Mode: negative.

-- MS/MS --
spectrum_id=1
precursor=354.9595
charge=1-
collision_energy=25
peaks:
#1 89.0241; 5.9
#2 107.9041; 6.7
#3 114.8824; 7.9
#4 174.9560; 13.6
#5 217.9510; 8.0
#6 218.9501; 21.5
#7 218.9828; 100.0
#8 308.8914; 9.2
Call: Reads as inorganic or metal-containing ion. Retention 220 s.

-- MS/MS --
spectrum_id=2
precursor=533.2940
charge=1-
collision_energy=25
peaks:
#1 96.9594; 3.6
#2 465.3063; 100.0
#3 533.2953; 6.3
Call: Ion C28H46NaO6S-, likely [M-H+HCOONa]- of C27H46O4S; structure open. Another ion of the same compound would help confirm this. Retention 229 s.
Annotated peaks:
  465.3063 C27H45O4S-
  533.2953 C28H46NaO6S- precursor

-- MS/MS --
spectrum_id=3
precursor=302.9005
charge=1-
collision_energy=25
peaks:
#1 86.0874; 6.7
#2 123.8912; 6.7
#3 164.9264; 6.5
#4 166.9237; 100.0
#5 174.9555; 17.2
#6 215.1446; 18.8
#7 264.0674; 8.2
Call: Reads as inorganic or metal-containing ion. Retention 234 s.

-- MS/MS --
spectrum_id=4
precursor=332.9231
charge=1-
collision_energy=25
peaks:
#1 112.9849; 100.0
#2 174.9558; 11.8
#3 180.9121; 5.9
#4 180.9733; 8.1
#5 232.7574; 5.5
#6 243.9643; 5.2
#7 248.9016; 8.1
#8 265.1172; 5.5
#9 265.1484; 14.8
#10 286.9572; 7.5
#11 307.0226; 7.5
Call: Reads as inorganic or metal-containing ion. Retention 221 s.

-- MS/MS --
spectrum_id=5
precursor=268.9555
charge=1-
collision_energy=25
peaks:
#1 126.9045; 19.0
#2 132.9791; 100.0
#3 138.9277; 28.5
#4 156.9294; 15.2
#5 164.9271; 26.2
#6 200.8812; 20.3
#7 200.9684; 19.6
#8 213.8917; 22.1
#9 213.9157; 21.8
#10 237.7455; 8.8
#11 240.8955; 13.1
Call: Reads as inorganic or metal-containing ion. The spectrum may be mixed. Retention 225 s.

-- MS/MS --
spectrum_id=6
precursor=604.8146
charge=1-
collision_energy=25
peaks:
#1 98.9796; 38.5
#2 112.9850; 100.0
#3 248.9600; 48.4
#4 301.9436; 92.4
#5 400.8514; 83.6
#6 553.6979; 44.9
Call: Reads as inorganic or metal-containing ion. The spectrum may be mixed. Retention 224 s.

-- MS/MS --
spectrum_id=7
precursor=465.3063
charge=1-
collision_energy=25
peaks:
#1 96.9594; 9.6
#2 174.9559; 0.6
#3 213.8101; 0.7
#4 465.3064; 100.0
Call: Ion formula C27H45O4S-; adduct and structure open. Retention 232 s.

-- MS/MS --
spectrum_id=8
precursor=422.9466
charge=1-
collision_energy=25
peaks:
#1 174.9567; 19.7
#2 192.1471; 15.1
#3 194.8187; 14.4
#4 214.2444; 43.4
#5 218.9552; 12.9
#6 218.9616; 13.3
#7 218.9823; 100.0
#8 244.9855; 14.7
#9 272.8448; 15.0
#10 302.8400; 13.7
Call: Reads as inorganic or metal-containing ion. Retention 229 s.

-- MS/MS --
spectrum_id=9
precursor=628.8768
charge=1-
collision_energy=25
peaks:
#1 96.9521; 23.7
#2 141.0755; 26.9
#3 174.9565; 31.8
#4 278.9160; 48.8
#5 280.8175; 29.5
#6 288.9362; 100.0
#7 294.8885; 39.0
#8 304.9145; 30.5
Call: Reads as inorganic or metal-containing ion. Retention 225 s.

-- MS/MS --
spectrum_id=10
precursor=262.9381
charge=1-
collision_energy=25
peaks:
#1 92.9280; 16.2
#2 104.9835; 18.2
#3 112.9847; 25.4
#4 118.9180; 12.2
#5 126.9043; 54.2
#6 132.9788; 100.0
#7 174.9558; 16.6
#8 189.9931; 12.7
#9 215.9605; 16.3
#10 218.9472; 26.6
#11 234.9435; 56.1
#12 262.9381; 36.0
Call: Reads as inorganic or metal-containing ion. Retention 222 s.

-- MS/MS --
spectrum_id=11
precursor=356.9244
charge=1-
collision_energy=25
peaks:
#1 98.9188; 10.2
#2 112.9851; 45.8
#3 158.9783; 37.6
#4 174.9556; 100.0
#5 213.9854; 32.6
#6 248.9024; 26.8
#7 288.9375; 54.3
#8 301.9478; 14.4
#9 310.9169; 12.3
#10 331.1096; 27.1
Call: Reads as inorganic or metal-containing ion. Retention 224 s.

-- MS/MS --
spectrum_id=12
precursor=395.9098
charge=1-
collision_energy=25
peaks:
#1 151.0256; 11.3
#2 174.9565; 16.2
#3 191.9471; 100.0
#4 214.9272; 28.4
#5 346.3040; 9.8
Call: Reads as inorganic or metal-containing ion. The spectrum may be mixed. Retention 231 s.

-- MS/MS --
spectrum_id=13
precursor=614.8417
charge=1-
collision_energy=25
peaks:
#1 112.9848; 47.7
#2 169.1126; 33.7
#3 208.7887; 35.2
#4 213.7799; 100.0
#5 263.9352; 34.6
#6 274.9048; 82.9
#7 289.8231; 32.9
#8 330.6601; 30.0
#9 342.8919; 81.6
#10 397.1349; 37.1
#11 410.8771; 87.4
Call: Reads as inorganic or metal-containing ion. Retention 221 s.

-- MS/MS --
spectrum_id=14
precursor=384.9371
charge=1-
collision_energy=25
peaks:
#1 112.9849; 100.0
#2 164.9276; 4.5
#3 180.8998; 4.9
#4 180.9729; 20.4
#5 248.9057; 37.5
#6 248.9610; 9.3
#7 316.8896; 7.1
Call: Reads as inorganic or metal-containing ion. Retention 225 s.

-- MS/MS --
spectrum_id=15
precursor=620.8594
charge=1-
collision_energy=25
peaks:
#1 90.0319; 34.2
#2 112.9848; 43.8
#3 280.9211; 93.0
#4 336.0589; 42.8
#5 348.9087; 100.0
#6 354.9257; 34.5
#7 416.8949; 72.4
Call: Reads as inorganic or metal-containing ion. Retention 221 s.

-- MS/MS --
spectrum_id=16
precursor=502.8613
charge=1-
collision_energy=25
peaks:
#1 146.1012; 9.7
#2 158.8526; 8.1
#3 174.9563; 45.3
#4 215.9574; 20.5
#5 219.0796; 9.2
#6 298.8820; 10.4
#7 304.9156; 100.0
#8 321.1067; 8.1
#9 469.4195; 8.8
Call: Reads as inorganic or metal-containing ion. Retention 230 s.

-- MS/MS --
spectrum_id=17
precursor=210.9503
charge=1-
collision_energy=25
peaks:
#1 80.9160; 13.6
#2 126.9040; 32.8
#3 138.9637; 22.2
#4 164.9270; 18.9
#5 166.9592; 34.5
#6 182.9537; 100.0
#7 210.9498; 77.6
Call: Reads as inorganic or metal-containing ion. Retention 228 s.

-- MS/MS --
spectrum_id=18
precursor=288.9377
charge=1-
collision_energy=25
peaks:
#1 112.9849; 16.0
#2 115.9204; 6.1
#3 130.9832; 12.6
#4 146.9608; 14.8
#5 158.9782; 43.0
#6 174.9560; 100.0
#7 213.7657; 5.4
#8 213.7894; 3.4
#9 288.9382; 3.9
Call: Reads as inorganic or metal-containing ion. Retention 224 s.

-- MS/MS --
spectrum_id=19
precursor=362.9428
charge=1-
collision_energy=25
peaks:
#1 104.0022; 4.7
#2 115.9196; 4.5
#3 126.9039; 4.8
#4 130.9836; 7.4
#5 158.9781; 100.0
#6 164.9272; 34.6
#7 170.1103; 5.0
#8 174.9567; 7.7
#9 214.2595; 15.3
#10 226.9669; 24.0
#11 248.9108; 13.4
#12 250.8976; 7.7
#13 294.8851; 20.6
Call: Reads as inorganic or metal-containing ion. Retention 221 s.

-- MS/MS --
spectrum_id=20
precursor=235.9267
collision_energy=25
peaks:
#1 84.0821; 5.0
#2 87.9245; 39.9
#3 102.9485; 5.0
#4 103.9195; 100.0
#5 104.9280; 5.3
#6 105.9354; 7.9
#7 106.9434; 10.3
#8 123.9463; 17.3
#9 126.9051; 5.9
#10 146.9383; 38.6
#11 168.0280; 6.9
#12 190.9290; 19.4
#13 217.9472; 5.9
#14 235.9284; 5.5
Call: Reads as inorganic or metal-containing ion. Retention 232 s.

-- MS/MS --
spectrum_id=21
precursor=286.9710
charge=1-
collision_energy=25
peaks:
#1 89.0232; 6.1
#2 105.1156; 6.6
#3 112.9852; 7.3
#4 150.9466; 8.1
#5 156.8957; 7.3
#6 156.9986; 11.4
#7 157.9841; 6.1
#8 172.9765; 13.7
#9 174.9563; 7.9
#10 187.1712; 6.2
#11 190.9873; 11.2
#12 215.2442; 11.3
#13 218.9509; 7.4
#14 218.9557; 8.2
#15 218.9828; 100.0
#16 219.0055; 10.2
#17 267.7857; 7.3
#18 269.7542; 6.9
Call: Reads as inorganic or metal-containing ion. Retention 235 s.

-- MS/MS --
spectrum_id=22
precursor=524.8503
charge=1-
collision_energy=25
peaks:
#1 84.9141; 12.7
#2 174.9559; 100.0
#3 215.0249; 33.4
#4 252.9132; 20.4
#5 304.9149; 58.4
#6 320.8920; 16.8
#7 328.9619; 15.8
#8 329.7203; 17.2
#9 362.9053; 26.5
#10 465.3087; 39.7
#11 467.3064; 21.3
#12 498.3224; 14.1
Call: Reads as inorganic or metal-containing ion. Retention 227 s.

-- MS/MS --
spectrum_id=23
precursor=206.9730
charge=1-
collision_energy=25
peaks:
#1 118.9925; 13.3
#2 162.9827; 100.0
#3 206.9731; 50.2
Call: Reads as inorganic or metal-containing ion. This scan alone may not settle the call. Retention 221 s.

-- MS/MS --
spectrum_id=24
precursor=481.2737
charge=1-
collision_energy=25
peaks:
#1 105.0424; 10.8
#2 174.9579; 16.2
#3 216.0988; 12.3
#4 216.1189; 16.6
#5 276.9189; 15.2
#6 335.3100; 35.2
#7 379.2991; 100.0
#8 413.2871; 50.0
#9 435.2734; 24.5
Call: Tentative composition C23H42N2NaO5S-. Another ion of the same compound would help confirm this. Retention 233 s.

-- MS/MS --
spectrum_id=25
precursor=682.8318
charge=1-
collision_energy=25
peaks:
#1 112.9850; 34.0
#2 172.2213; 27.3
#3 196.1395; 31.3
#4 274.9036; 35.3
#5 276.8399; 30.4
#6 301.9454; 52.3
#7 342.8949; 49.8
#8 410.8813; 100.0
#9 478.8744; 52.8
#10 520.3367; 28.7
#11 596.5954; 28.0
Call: Reads as inorganic or metal-containing ion. Retention 231 s.

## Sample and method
Sample origin: Homo sapiens
Mass spectrometer: ABI Sciex 6600 TripleTOF
Study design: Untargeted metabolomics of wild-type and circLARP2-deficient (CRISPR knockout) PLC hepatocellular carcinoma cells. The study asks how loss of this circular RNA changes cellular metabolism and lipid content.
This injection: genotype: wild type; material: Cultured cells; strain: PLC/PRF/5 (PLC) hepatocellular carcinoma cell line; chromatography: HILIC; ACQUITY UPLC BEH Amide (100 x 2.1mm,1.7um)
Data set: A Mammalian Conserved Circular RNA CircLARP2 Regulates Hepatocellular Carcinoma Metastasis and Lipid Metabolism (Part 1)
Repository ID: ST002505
